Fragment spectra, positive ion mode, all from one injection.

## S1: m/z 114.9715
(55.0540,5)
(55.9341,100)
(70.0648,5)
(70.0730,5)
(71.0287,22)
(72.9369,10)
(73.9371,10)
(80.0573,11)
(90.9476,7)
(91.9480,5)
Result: Probably not a sample metabolite as such: iron adduct ion, FeC2H5NO+. Eluted at 7.9 min.

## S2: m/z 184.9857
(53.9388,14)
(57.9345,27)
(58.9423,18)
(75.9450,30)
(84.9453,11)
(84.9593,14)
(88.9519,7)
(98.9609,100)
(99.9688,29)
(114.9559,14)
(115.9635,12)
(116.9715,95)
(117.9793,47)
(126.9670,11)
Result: Reads as inorganic or metal-containing ion. This scan alone may not settle the call. Eluted at 7.8 min.

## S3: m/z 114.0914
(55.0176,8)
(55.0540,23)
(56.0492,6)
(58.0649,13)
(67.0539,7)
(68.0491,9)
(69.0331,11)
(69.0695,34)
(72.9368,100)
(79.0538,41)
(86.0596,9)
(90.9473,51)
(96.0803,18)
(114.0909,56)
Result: Likely formula C6H11NO ([M+H]+, ion C6H12NO+). Eluted at 7.8 min.

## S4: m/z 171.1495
(53.9388,30)
(55.0540,44) "C4H7+ (loss of C5H12N2O)"
(60.9574,13)
(70.9415,10)
(72.0440,100) "C3H6NO+ (loss of C6H13N)"
(73.0282,5)
(78.9966,28)
(83.0852,18) "C6H11+ (loss of C3H8N2O)"
(88.9521,54)
(89.0705,20) "C3H9N2O+ (loss of C6H10)"
(97.0072,25)
(106.9628,9)
(120.0231,6)
(126.9554,6)
Result: Likely formula C9H18N2O ([M+H]+, ion C9H19N2O+). Eluted at 7.7 min.
Chance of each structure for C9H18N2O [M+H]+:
0.31 3-Cyclohexyl-1,1-dimethylurea, CN(C)C(=O)NC1CCCCC1
0.69 not listed

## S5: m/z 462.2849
(81.0694,42) "C6H9+"
(95.0488,10) "C6H7O+"
(119.0849,19) "C9H11+"
(131.0851,11) "C10H11+"
(137.0592,22) "C8H9O2+"
(145.1004,13) "C11H13+"
(147.0799,16) "C10H11O+"
(193.1222,11) "C12H17O2+"
(211.1324,12) "C12H19O3+"
(223.1321,11) "C13H19O3+"
(249.1485,14) "C15H21O3+"
(273.1848,46) "C18H25O2+ (loss of C8H15NO4)"
(291.1953,100) "C18H27O3+ (loss of C8H13NO3)"
(303.1591,10) "C18H23O4+ (loss of C8H17NO2)"
Result: Likely formula C26H36O6 ([M+NH4]+, ion C26H40NO6+). Eluted at 7.6 min.

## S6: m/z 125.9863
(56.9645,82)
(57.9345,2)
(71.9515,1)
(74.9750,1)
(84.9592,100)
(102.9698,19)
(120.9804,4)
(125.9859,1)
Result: Probably not a sample metabolite as such: calcium adduct ion, CaC3H4NO2+. Eluted at 7.7 min.

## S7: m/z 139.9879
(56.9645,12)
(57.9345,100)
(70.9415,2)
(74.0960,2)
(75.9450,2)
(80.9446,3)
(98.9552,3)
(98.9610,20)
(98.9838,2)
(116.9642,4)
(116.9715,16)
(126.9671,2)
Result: Reads as inorganic or metal-containing ion. Eluted at 7.6 min.

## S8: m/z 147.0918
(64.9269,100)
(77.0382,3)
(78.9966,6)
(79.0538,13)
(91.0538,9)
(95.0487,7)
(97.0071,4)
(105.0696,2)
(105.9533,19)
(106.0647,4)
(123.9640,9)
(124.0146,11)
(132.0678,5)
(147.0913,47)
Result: Ion formula probably C9H11N2+. The call may need more than this one scan. Some main peaks are unassigned, so the spectrum may be mixed. Eluted at 7.9 min.

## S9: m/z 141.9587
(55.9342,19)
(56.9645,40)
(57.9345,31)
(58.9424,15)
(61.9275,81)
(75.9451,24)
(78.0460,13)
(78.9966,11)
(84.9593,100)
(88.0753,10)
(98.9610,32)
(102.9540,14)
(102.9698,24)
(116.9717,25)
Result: Reads as inorganic or metal-containing ion. Eluted at 7.6 min.

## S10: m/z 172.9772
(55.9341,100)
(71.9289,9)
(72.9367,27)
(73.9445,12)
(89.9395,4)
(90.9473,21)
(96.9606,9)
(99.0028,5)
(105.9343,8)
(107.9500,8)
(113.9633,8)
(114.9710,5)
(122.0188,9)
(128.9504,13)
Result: Reads as inorganic or metal-containing ion. Eluted at 7.9 min.

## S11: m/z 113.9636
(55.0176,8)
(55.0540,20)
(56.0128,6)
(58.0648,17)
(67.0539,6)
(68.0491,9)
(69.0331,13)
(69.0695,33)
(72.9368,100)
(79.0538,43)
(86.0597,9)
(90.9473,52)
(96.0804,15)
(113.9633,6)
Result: No annotation. Eluted at 7.6 min.

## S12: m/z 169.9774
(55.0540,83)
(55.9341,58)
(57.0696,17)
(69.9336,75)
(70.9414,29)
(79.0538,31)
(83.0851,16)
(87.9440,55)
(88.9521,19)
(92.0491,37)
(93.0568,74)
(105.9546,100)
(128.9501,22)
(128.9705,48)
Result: Not annotated. Eluted at 7.9 min.

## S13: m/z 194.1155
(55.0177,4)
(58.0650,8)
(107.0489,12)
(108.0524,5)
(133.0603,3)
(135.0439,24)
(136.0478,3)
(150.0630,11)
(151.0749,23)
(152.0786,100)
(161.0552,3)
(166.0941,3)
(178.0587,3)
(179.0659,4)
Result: Small ions: 107.0489 C7H7O+, 58.0650 C3H8N+. Eluted at 8.0 min.

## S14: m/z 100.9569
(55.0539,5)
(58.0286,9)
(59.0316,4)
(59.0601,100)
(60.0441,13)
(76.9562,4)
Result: No annotation. Eluted at 7.7 min.

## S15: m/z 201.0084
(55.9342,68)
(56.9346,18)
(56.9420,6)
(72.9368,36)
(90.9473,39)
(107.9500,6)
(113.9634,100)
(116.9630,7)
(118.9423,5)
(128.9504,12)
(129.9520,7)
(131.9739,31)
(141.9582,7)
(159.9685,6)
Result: Reads as inorganic or metal-containing ion. Eluted at 7.8 min.

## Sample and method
Source: Piper arboreum
Run details: method: Orbitrap ID-X, LC-MS/MS
Title: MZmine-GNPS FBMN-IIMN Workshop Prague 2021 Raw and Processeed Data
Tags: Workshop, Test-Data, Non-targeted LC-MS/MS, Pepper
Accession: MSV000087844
